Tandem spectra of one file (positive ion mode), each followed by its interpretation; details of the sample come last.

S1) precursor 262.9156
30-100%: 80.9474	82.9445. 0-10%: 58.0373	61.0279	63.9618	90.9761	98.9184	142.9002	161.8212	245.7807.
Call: Likely inorganic or metal-containing ion. Estimated probability 0.80. tR 0.6 min.

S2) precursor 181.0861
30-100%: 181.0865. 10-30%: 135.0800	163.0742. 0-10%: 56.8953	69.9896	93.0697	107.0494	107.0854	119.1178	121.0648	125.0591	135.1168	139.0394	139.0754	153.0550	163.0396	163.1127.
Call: Likely formula C10H12O3 ([M+H]+, ion C10H13O3+). Estimated probability 0.82. tR 0.5 min.
Peaks:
- m/z 181.0865 precursor
- m/z 163.0742 C10H11O2+ (loss of H2O)
- m/z 153.0550 C8H9O3+ (loss of C2H4)
- m/z 139.0754 C8H11O2+ (loss of C2H2O)
- m/z 139.0394 C7H7O3+ (loss of C3H6)
- m/z 135.0800 C9H11O+ (loss of CH2O2)
- m/z 125.0591 C7H9O2+ (loss of C3H4O)
- m/z 121.0648 C8H9O+ (loss of C2H4O2)
- m/z 107.0854 C8H11+ (loss of C2H2O3)
- m/z 107.0494 C7H7O+ (loss of C3H6O2)
- m/z 93.0697 C7H9+ (loss of C3H4O3)
Candidates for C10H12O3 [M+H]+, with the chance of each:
- COc1ccc(CCC(=O)O)cc1: 11%
- something else: 89%

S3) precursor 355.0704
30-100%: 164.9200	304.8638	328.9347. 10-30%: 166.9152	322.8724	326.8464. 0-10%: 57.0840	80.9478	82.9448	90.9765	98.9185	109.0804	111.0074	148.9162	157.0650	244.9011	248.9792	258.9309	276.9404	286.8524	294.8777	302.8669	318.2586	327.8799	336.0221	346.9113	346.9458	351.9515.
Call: Likely inorganic or metal-containing ion. Estimated probability 0.80. tR 0.6 min.

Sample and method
Source given for the study: environmental samples
MS platform: LTQ Orbitrap Elite
Run details: method: LC-MS/MS positive mode, LTQ Orbitrap Elite; extract: PPL solid-phase extraction; latitude and longitude as deposited: 32.58 N, 117.13 W; setting: surf zone; site: Imperial Beach; material: seawater or river water
Title: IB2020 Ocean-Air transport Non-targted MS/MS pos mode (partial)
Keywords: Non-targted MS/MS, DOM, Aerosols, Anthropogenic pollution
